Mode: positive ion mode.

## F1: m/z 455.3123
455.312, 1000 "precursor"
315.156, 145 "C17H24NaO4+"
329.172, 130 "C18H26NaO4+"
155.143, 50 "C10H19O+"
171.007, 46
189.016, 21 "C8H6NaO4+"
349.794, 12
199.910, 12
350.378, 10
234.870, 10
Interpretation: Ion C27H44NaO4+, likely [M+Na]+ of C27H44O4; structure open. Likely class: Benzene and substituted derivatives. RT = 2427 s.
Structure candidates for C27H44O4 [M+Na]+, most likely first: 2-O-decyl 1-O-nonyl benzene-1,2-dicarboxylate, CCCCCCCCCCOC(=O)c1ccccc1C(=O)OCCCCCCCCC: 0.45; CC(C)CCCCCCCOC(=O)c1ccccc1C(=O)OCCCCCCC(C)C: 0.08; 2-O-(8-methylnonyl) 1-O-nonyl benzene-1,2-dicarboxylate, CCCCCCCCCOC(=O)c1ccccc1C(=O)OCCCCCCCC(C)C: 0.05; 1-O-decyl 2-O-(7-methyloctyl) benzene-1,2-dicarboxylate, CCCCCCCCCCOC(=O)c1ccccc1C(=O)OCCCCCCC(C)C: 0.03; not listed: 0.39

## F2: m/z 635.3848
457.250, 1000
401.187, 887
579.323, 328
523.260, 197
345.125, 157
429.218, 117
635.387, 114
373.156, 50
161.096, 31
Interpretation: Candidate ion formulas, none certain: C39H56O5P+ (score 0.50, explains 100%); C29H55N4O11+ (score 0.09, explains 100%). The first would be C39H55O5P as [M+H]+. If C39H56O5P+: peaks explained: 579.323 C35H48O5P+, 523.260 C31H40O5P+, 457.250 C27H38O4P+, 429.218 C25H34O4P+, 401.187 C23H30O4P+, 373.156 C21H26O4P+, 345.125 C19H22O4P+. Precursor loses C4H8 to 579.323. RT = 2445 s

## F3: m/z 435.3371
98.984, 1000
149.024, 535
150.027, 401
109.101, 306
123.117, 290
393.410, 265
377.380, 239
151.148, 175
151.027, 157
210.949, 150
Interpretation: By mass alone: 151.148 C11H19+, 123.117 C9H15+, 109.101 C8H13+. RT = 2460 s

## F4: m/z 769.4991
339.289, 1000 "C21H39O3+"
311.258, 897 "C19H35O3+"
431.216, 850 "C19H37NaO7P+"
459.248, 713 "C21H41NaO7P+"
120.966, 575
184.073, 158 "C9H12O4+•"
361.272, 122
333.240, 112 "C19H34NaO3+"
195.003, 82 "C3H9NaO6P+"
313.274, 44 "C19H37O3+"
Interpretation: Tentative composition C40H75NaO10P+. Likely class: Glycerophospholipids. RT = 2478 s

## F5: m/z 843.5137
505.233, 1000
339.289, 986 "C21H39O3+"
407.255, 840
385.274, 686 "C25H37O3+"
459.248, 529
120.966, 444
843.507, 142 "precursor"
361.272, 96 "C21H38NaO3+"
195.003, 92 "C3H9NaO6P+"
184.073, 75
Interpretation: Tentative composition C46H77NaO10P+. RT = 2489 s

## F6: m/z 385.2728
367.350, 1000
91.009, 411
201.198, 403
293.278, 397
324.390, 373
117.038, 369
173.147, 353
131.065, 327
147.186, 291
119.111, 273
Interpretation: The ion is C25H37O3+. A better scan would help confirm this. Some main peaks are unassigned, so the spectrum may be mixed. RT = 2499 s

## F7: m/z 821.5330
339.289, 1000 "C21H39O3+"
385.274, 275 "C25H37O3+"
483.246, 180
184.074, 164 "C9H12O4+•"
311.239, 136
459.247, 125
120.965, 92
235.959, 85
593.508, 83 "C44H65+"
114.985, 72
Interpretation: Tentative composition C46H78O10P+. A better scan would help confirm this. RT = 2503 s

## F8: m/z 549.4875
549.487, 1000 "precursor"
95.085, 336 "C7H11+"
377.397, 257
109.101, 232 "C8H13+"
97.101, 176 "C7H13+"
121.101, 168 "C9H13+"
135.117, 151 "C10H15+"
123.117, 143 "C9H15+"
395.408, 128
237.222, 99 "C16H29O+"
Interpretation: Ion C35H65O4+, likely [M+H-H2O]+ of C35H66O5; structure open. Likely class: Glycerolipids. RT = 2517 s

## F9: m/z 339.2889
339.289, 1000 "precursor"
95.085, 115 "C7H11+"
121.101, 107 "C9H13+"
135.117, 99 "C10H15+"
97.101, 97 "C7H13+"
109.101, 82 "C8H13+"
265.253, 60 "C18H33O+"
149.132, 51 "C11H17+"
111.117, 49 "C8H15+"
247.242, 43 "C18H31+"
Interpretation: Ion C21H39O3+, likely [M+H-H2O]+ of C21H40O4; structure open. RT = 2527 s

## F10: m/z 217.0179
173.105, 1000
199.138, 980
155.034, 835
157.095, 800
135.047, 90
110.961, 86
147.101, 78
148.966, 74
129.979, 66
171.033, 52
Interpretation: By mass alone: 155.034 C7H7O4+. RT = 2533 s

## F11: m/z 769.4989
431.216, 1000 "C19H37NaO7P+"
339.289, 989 "C21H39O3+"
311.258, 966 "C19H35O3+"
459.248, 875 "C21H41NaO7P+"
120.966, 646
313.274, 225 "C19H37O3+"
337.273, 215 "C21H37O3+"
184.073, 190 "C9H12O4+•"
457.232, 165 "C21H39NaO7P+"
433.232, 161 "C19H39NaO7P+"
Interpretation: Tentative composition C40H75NaO10P+. Likely class: Glycerophospholipids. RT = 2539 s

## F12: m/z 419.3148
149.023, 1000 "C8H5O3+"
109.101, 38
95.086, 33
Interpretation: Ion C26H43O4+, likely [M+H]+ of C26H42O4; structure open. Likely class: Benzene and substituted derivatives. RT = 2547 s.
Structure candidates for C26H42O4 [M+H]+, most likely first: Diisononyl phthalate, CC(C)CCCCCCOC(=O)c1ccccc1C(=O)OCCCCCCC(C)C: 0.30; 2-(16-methylheptadecoxycarbonyl)benzoic acid, CC(C)CCCCCCCCCCCCCCCOC(=O)c1ccccc1C(=O)O: 0.05; Octyl decyl phthalate, CCCCCCCCCCOC(=O)c1ccccc1C(=O)OCCCCCCCC: 0.03; not listed: 0.62

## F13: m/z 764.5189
184.073, 1000 "C5H15NO4P+"
472.356, 346 "C26H51NO4P+"
401.268, 248 "C25H37O4+"
623.504, 219 "C41H67O4+"
145.101, 208 "C11H13+"
339.289, 198 "C21H39O3+"
119.086, 195 "C9H11+"
764.517, 190 "precursor"
375.253, 187 "C23H35O4+"
131.085, 173 "C10H11+"
Interpretation: Tentative composition C43H75NO8P+. Likely class: Glycerophospholipids. RT = 2564 s

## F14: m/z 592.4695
104.107, 1000 "C5H14NO+"
184.073, 369 "C5H15NO4P+"
592.470, 116 "precursor"
125.000, 67 "C2H6O4P+"
Interpretation: Ion C32H67NO6P+, likely [M+H]+ of C32H66NO6P; structure open. Likely class: Glycerophospholipids. RT = 2566 s

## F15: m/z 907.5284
647.613, 1000
282.998, 224 "C9H9NaO7P+"
625.646, 122
646.613, 71
665.633, 50
645.622, 37
Interpretation: Ion C47H81NaO13P+, likely [M+Na]+ of C47H81O13P; structure open. Likely class: Glycerophospholipids. A better scan would help confirm this. RT = 2590 s

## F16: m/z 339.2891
339.289, 1000 "precursor"
95.085, 120 "C7H11+"
135.117, 101 "C10H15+"
109.101, 91 "C8H13+"
121.101, 88 "C9H13+"
97.101, 86 "C7H13+"
149.132, 50 "C11H17+"
265.252, 48 "C18H33O+"
111.117, 46 "C8H15+"
107.085, 41 "C8H11+"
Interpretation: Ion C21H39O3+, likely [M+H-H2O]+ of C21H40O4; structure open. RT = 2599 s

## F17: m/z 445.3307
149.023, 1000 "C8H5O3+"
341.017, 312
359.029, 226
177.091, 144 "C11H13O2+"
139.149, 131 "C10H19+"
97.101, 107 "C7H13+"
427.357, 76
95.085, 73 "C7H11+"
174.067, 72
160.958, 69
Interpretation: Ion C28H45O4+, likely [M+H]+ of C28H44O4; structure open. RT = 2616 s.
Structure candidates for C28H44O4 [M+H]+, most likely first: CCCCCCC=CCCOC(=O)c1ccccc1C(=O)OCCCCCCCCCC (in silico): 0.11; not listed: 0.89

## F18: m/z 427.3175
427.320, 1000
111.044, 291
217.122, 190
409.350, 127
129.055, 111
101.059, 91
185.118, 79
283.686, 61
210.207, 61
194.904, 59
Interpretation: By mass alone: 129.055 C6H9O3+, 111.044 C6H7O2+. RT = 2629 s

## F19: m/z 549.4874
549.488, 1000 "precursor"
95.085, 355 "C7H11+"
109.101, 282 "C8H13+"
121.101, 157 "C9H13+"
123.117, 154 "C9H15+"
135.117, 146 "C10H15+"
97.101, 142 "C7H13+"
211.206, 140 "C14H27O+"
437.224, 133
265.253, 100 "C18H33O+"
Interpretation: Ion C35H65O4+, likely [M+H-H2O]+ of C35H66O5; structure open. Likely class: Glycerolipids. RT = 2650 s

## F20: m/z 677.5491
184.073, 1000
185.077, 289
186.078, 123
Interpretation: Reads as inorganic or metal-containing ion. A better scan would help confirm this. RT = 2652 s

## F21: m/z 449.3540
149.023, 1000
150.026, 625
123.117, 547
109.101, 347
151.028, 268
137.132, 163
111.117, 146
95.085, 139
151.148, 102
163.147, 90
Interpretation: By mass alone: 163.147 C12H19+, 151.148 C11H19+, 137.132 C10H17+, 123.117 C9H15+, 111.117 C8H15+, 109.101 C8H13+, 95.085 C7H11+. RT = 2661 s

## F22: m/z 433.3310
149.023, 1000 "C8H5O3+"
98.984, 172
313.273, 71 "C19H37O3+"
210.950, 41
Interpretation: Tentative composition C27H45O4+. RT = 2699 s.
Structure candidates for C27H44O4 [M+H]+, most likely first: 2-O-decyl 1-O-nonyl benzene-1,2-dicarboxylate, CCCCCCCCCCOC(=O)c1ccccc1C(=O)OCCCCCCCCC: 0.16; not listed: 0.84

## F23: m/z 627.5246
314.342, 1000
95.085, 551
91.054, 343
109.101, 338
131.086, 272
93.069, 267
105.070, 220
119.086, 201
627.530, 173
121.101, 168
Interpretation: By mass alone: 131.086 C10H11+, 121.101 C9H13+, 119.086 C9H11+, 109.101 C8H13+, 105.070 C8H9+, 95.085 C7H11+, 93.069 C7H9+, 91.054 C7H7+. RT = 2719 s

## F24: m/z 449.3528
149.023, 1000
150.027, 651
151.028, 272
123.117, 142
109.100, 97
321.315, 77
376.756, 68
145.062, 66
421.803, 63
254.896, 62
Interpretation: By mass alone: 123.117 C9H15+, 109.100 C8H13+. RT = 2722 s

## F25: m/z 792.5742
184.073, 1000 "C5H15NO4P+"
463.220, 204
481.231, 140
455.214, 124
437.205, 123
198.974, 107
124.938, 68
125.000, 55 "C2H6O4P+"
Interpretation: Ion C42H83NO10P+, likely [M+H]+ of C42H82NO10P; structure open. Likely class: Glycerophospholipids. RT = 2758 s

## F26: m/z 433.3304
149.023, 1000 "C8H5O3+"
98.984, 554
149.060, 170 "C9H9O2+"
210.950, 123
208.953, 87
313.275, 79
109.101, 48 "C8H13+"
167.071, 45 "C9H11O3+"
168.074, 45
179.107, 41 "C11H15O2+"
Interpretation: Tentative composition C27H45O4+. RT = 2765 s.
Structure candidates for C27H44O4 [M+H]+, most likely first: 2-O-decyl 1-O-nonyl benzene-1,2-dicarboxylate, CCCCCCCCCCOC(=O)c1ccccc1C(=O)OCCCCCCCCC: 0.16; not listed: 0.84

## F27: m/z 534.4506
262.253, 1000 "C18H32N+"
250.253, 308 "C17H32N+"
280.263, 194 "C18H34NO+"
479.235, 125
305.312, 50
521.103, 50
145.018, 47
159.120, 46
365.115, 42
212.087, 41
Interpretation: The ion is C33H60NO4+. A better scan would help confirm this. RT = 2772 s

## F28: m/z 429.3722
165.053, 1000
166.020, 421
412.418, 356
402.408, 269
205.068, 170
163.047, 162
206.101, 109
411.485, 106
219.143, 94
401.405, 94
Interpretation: The ion is C29H49O2+. A better scan would help confirm this. Some main peaks are unassigned, so the spectrum may be mixed. RT = 2781 s

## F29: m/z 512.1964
204.087, 1000 "C8H14NO5+"
138.055, 800 "C7H8NO2+"
186.076, 431 "C8H12NO4+"
168.065, 426 "C8H10NO3+"
126.055, 143 "C6H8NO2+"
144.066, 103 "C6H10NO3+"
366.139, 51 "C14H24NO10+"
Interpretation: Tentatively globo-H, CC(=O)NC1C(O)OC(CO)C(O)C1OC1OC(CO)C(O)C(O)C1OC1OC(C)C(O)C(O)C1O or a related isomer (C20H35NO15, [M+H-H2O]+). Likely class: Organooxygen compounds. RT = 2805 s.
Structure candidates for C20H35NO15 [M+H-H2O]+, most likely first: globo-H, CC(=O)NC1C(O)OC(CO)C(O)C1OC1OC(CO)C(O)C(O)C1OC1OC(C)C(O)C(O)C1O: 0.31; Glycan Le-X Trisaccharide, CC(=O)NC1C(O)OC(CO)C(OC2OC(CO)C(O)C(O)C2O)C1OC1OC(C)C(O)C(O)C1O: 0.08; Glycan Le-A Trisaccharide, CC(=O)NC1C(O)OC(CO)C(OC2OC(C)C(O)C(O)C2O)C1OC1OC(CO)C(O)C(O)C1O: 0.06; not listed: 0.55

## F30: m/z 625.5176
341.342, 1000 "C22H45O2+"
339.323, 408
569.338, 236
267.217, 49
361.320, 48
591.486, 45
607.720, 38
313.250, 33
Interpretation: Tentative composition C41H69O4+. RT = 2821 s

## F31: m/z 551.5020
551.503, 1000 "precursor"
95.085, 311 "C7H11+"
109.101, 252 "C8H13+"
239.237, 219 "C16H31O+"
123.117, 154 "C9H15+"
97.101, 106 "C7H13+"
137.132, 67 "C10H17+"
221.226, 39 "C16H29+"
111.117, 37 "C8H15+"
151.148, 26 "C11H19+"
Interpretation: The ion is C35H67O4+. Likely class: Glycerolipids. RT = 2825 s

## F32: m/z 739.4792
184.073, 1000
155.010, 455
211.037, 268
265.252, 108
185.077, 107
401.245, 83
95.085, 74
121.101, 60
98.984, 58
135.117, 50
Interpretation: By mass alone: 121.101 C9H13+, 95.085 C7H11+. RT = 2826 s

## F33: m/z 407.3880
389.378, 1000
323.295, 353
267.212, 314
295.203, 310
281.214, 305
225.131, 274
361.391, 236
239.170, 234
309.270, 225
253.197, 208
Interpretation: Likely the lipid FA 27:2 (C27H50O2, [M+H]+). Some main peaks are unassigned, so the spectrum may be mixed. RT = 2829 s

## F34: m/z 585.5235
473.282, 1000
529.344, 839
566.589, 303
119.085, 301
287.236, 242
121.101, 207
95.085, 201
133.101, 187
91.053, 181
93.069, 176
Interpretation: By mass alone: 133.101 C10H13+, 121.101 C9H13+, 119.085 C9H11+, 95.085 C7H11+, 91.053 C7H7+. RT = 2829 s

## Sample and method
Species: Homo sapiens
Acquired on: LTQ Orbitrap Velos
Treatment: MERS-CoV delta16 mutant infection
Material: Calu-3 2B4 cells
Time: 0 hours
Method: lipidomics, positive mode
Title: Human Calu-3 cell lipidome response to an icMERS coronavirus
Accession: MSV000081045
